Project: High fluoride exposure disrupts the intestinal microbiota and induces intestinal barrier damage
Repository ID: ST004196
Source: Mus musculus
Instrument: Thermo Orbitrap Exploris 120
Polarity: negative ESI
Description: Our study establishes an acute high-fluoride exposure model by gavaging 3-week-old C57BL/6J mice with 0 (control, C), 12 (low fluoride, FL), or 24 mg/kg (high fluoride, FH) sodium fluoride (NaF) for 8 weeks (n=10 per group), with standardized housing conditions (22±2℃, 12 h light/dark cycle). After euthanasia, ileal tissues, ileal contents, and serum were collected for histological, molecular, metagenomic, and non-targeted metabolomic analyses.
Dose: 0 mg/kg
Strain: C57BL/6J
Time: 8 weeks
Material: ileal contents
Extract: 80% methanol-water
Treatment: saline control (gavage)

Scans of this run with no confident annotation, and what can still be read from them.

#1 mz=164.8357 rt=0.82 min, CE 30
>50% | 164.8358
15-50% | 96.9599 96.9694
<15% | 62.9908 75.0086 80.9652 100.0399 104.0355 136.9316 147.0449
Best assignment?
No annotation.

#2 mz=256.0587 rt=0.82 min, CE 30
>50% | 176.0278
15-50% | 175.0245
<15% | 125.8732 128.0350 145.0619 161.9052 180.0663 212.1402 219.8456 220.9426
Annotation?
Composition C8H15ClNO6-; not identified further. This scan alone may not settle the call. Some main peaks are unassigned, so the spectrum may be mixed.

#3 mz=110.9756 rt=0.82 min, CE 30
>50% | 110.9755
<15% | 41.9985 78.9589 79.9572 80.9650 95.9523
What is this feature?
Composition CH3O4S-; not identified further. This scan alone may not settle the call.

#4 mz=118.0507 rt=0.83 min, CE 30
>50% | 74.0246 [C2H4NO2- glycinate] 118.0507 [C4H8NO3- precursor]
Identity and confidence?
[M-H]- of C4H9NO3, probably threonine, CC(O)C(N)C(=O)O. (p = 0.80).
Chance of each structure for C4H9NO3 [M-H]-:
  threonine, CC(O)C(N)C(=O)O: 0.80
  1-amino-1,3-dihydroxybutan-2-one, CC(O)C(=O)C(N)O: 0.04
  something else: 0.16

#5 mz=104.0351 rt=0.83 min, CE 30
>50% | 74.0246 [C2H4NO2- (CH2O lost)] 104.0351 [C3H6NO3- precursor]
What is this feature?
[M-H]- of C3H7NO3; best candidate, uncertain: SERINE, NC(CO)C(=O)O. Likely class: Carboxylic acids and derivatives. (p = 0.66).
Chance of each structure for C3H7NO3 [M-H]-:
  SERINE, NC(CO)C(=O)O: 0.66
  2,3-dihydroxypropanamide, NC(=O)C(O)CO: 0.08
  something else: 0.26

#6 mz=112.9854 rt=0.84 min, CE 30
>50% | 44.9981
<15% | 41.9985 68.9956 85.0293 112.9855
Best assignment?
Ion C2F3O2-, likely [M-H]- of C2HF3O2; structure open. Some main peaks are unassigned, so the spectrum may be mixed.

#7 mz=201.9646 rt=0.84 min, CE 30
>50% | 80.9650 [HO3S-] 82.9609 [FO2S-] 136.0071 138.0025 [C3H5FNO2S- (O2S lost)] 201.9644 [C3H5FNO4S2- precursor]
15-50% | 74.0069 [C2H4NS-] 76.0026 114.9328 [FO2S2- (C3H5NO2 lost)] 120.0123 122.0081 [C3H5FNOS- (SO3 lost)]
Identity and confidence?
Tentative composition C3H5FNO4S2-. (p = 0.89)

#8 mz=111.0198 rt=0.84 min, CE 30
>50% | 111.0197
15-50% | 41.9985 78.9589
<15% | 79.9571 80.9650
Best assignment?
Ion C4H3N2O2-, likely [M-H]- of C4H4N2O2; structure open. The spectrum may be mixed.

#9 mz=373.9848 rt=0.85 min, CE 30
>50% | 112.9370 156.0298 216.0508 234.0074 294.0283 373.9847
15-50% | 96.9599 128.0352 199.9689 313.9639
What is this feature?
Tentative formulas, best first: C9H12NO11S2-, score 0.51. Top candidate: [M-H]- of C9H13NO11S2. Assuming C9H12NO11S2-: peaks explained: 313.9639 C7H8NO9S2-, 294.0283 C9H12NO8S-, 234.0074 C7H8NO6S-, 216.0508 C8H10NO6-, 156.0298 C6H6NO4-, 128.0352 C5H6NO3-, 112.9370 HO3S2-, 96.9599 HO4S-. Losses from the precursor: C2H4O2 to 313.9639, SO3 to 294.0283.

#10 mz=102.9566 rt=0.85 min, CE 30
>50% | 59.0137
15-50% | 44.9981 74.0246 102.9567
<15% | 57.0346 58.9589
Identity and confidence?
No annotation.

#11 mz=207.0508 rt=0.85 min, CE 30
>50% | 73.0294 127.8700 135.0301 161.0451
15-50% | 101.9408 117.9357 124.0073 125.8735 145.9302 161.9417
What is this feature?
Tentative composition C7H11O7-. Some main peaks are unassigned, so the spectrum may be mixed.

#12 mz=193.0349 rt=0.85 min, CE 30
>50% | 59.0137 [C2H3O2-] 72.9929 [C2HO3-] 80.9650 111.0198 113.0241 [C5H5O3- (CH4O4 lost)]
15-50% | 44.9981 [CHO2-] 89.0244 [C3H5O3-] 101.0241 [C4H5O3- (C2H4O4 lost)] 103.0036 [C3H3O4- (C3H6O3 lost)] 133.0136 [C4H5O5- (C2H4O2 lost)]
Which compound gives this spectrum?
Composition C6H9O7-; not identified further. (p = 1.00)

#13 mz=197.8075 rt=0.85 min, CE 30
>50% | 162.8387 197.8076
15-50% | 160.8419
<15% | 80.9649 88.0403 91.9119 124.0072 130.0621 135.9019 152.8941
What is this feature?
Likely inorganic or metal-containing ion. (p = 0.80)

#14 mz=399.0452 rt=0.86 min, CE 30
>50% | 171.0059 [C3H8O6P-]
<15% | 78.9589 [O3P-] 152.9956 [C3H6O5P-] 227.0322 [C6H12O7P-] 245.0428 [C6H14O8P-] 399.0453 [C9H21O13P2- precursor]
Best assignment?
[M-H]- of C9H22O13P2; best candidate, uncertain: bis(glycerophospho)glycerol, O=P(O)(OCC(O)CO)OCC(O)COP(=O)(O)OCC(O)CO. (p = 0.64).
Chance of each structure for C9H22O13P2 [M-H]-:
  bis(glycerophospho)glycerol, O=P(O)(OCC(O)CO)OCC(O)COP(=O)(O)OCC(O)CO: 0.64
  O=P(O)(OCC(O)CO)OP(=O)(OCC(O)CO)OCC(O)CO: 0.03
  something else: 0.33

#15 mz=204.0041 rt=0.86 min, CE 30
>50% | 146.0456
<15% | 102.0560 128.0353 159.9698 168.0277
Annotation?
Losses from the precursor: HCl to 168.0277.

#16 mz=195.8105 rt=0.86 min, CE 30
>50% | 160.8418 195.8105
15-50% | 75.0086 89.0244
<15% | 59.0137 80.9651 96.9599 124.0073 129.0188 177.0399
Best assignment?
Likely inorganic or metal-containing ion. This scan alone may not settle the call. (p = 0.78) The spectrum may be mixed.

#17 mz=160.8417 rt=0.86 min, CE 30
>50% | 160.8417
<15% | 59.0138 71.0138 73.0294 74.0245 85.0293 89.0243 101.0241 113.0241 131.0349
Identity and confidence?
Unassigned.

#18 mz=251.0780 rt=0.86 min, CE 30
>50% | 135.0310 [C5H3N4O-] 251.0781 [C10H11N4O4- precursor]
15-50% | 96.9600 132.0299 [C4H6NO4-]
<15% | 112.0402 [C5H6NO2-] 113.0437 124.0072 161.0462 [C7H5N4O- (C3H6O3 lost)] 205.9682
What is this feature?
Tentatively Deoxyinosine, O=c1[nH]cnc2c1ncn2C1CC(O)C(CO)O1 or a related isomer (C10H12N4O4, [M-H]-). (p = 0.51).
Chance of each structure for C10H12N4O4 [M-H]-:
  Deoxyinosine, O=c1[nH]cnc2c1ncn2C1CC(O)C(CO)O1: 0.46
  1-[4-hydroxy-5-(hydroxymethyl)oxolan-2-yl]-7H-purin-6-one, O=c1c2[nH]cnc2ncn1C1CC(O)C(CO)O1: 0.03
  something else: 0.51

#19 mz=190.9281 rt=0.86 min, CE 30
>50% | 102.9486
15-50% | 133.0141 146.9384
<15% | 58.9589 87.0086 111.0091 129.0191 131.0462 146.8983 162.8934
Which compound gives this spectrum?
Likely inorganic or metal-containing ion. This scan alone may not settle the call. (p = 0.78)

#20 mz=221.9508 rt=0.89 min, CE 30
>50% | 96.9600 [HO4S-] 134.9190 [NaO3S2- (C3H5NO2 lost)]
15-50% | 221.9513 [C3H5NNaO5S2- precursor]
<15% | 124.0075 128.0356 154.0620 157.9885 [C3H5NNaO3S- (O2S lost)] 177.9361 180.8995 186.8566
What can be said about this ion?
[M+Na-2H]- of C3H7NO5S2, probably Cysteine-S-sulfate, NC(CSS(=O)(=O)O)C(=O)O. This ion alone may not settle the call. (p = 0.86) The spectrum may be mixed.

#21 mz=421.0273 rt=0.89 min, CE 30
>50% | 245.0425 [C6H14O8P-] 421.0266 [C9H20NaO13P2- precursor]
15-50% | 152.9956 328.9803 [C6H12NaO10P2- (C3H8O3 lost)]
<15% | 346.9904 [C6H14NaO11P2- (C3H6O2 lost)]
What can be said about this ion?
[M+Na-2H]- of C9H22O13P2; best candidate, uncertain: bis(glycerophospho)glycerol, O=P(O)(OCC(O)CO)OCC(O)COP(=O)(O)OCC(O)CO. This ion alone may not settle the call. (p = 0.58)

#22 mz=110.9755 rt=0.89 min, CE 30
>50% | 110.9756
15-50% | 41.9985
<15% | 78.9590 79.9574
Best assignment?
Composition CH3O4S-; not identified further. This scan alone may not settle the call. The spectrum may be mixed.

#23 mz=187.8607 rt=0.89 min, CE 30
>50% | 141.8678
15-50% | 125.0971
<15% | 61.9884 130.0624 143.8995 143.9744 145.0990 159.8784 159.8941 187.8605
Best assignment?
Likely inorganic or metal-containing ion. (p = 0.80)

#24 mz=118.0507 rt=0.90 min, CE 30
>50% | 74.0246 [C2H4NO2- (C2H4O lost)] 118.0507 [C4H8NO3- precursor]
<15% | 59.0138 [C2H3O2- (C2H5NO lost)]
Identity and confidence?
[M-H]- of C4H9NO3; best candidate, uncertain: threonine, CC(O)C(N)C(=O)O. Likely class: Carboxylic acids and derivatives. (p = 0.70).
Chance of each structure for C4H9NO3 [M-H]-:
  threonine, CC(O)C(N)C(=O)O: 0.70
  something else: 0.30

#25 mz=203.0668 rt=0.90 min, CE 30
>50% | 173.0564 [C6H9N2O4- (CH2O lost)]
15-50% | 74.0246 [C2H4NO2-] 87.0562 [C3H7N2O-] 129.0667 [C5H9N2O2- (C2H2O3 lost)] 146.0457 [C5H8NO4- (C2H3NO lost)]
<15% | 98.0247 [C4H4NO2-] 128.0356 [C5H6NO3- (C2H5NO2 lost)] 145.0612 [C5H9N2O3- (C2H2O2 lost)] 159.9706 185.0566 [C7H9N2O4- (H2O lost)]
Which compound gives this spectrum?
Tentatively 2-[[(2S)-2-acetamido-3-hydroxypropanoyl]amino]acetic acid, CC(=O)NC(CO)C(=O)NCC(=O)O or a related isomer (C7H12N2O5, [M-H]-). (p = 0.53).
Chance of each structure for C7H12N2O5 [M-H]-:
  2-[[(2S)-2-acetamido-3-hydroxypropanoyl]amino]acetic acid, CC(=O)NC(CO)C(=O)NCC(=O)O: 0.53
  2-[(2-acetamidoacetyl)amino]-3-hydroxypropanoic acid, CC(=O)NCC(=O)NC(CO)C(=O)O: 0.04
  something else: 0.43

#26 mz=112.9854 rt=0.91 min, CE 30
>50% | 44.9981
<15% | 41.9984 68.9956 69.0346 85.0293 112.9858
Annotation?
Ion C2F3O2-, likely [M-H]- of C2HF3O2; structure open. Some main peaks are unassigned, so the spectrum may be mixed.

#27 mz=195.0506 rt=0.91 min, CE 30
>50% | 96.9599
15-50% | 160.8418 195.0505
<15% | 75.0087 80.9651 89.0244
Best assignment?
Composition C6H11O7-; not identified further. Some main peaks are unassigned, so the spectrum may be mixed. The spectrum may be mixed.

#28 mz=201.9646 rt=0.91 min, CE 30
>50% | 80.9650 [HO3S-] 82.9609 [FO2S-] 136.0070 138.0019 [C3H5FNO2S- (O2S lost)] 201.9642 [C3H5FNO4S2- precursor]
15-50% | 74.0068 [C2H4NS-] 76.0026 114.9328 [FO2S2- (C3H5NO2 lost)] 120.0124 173.0561
Best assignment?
Tentative composition C3H5FNO4S2-. (p = 0.89)

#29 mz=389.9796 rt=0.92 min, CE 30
>50% | 145.0140 292.0127 [C9H10NO8S- (H2O4S lost)] 371.9689 [C9H10NO11S2- (H2O lost)]
15-50% | 112.9371 [HO3S2-] 145.9917 [C4H4NO3S-] 154.0143 [C6H4NO4-] 191.9969 [C5H6NO5S-] 199.9688 231.9915 [C7H6NO6S-] 389.9795 [C9H12NO12S2- precursor]
Identity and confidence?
Tentative composition C9H12NO12S2-. (p = 0.75)

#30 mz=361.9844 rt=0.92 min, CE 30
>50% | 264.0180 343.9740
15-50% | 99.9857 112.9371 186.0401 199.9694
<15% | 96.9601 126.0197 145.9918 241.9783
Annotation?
Tentative formulas, best first: C10H9N3O8PS-, score 0.59. Top candidate: [M-H]- of C10H10N3O8PS. Assuming C10H9N3O8PS-: assigned ions: 343.9740 C10H7N3O7PS-, 264.0180 C10H7N3O4P-, 241.9783 C7H5N3O3PS-, 186.0401 C7H8NO5-, 126.0197 C5H4NO3-, 99.9857 C3H2NOS-, 96.9601 HO4S-. Losses from the precursor: H2O to 343.9740.
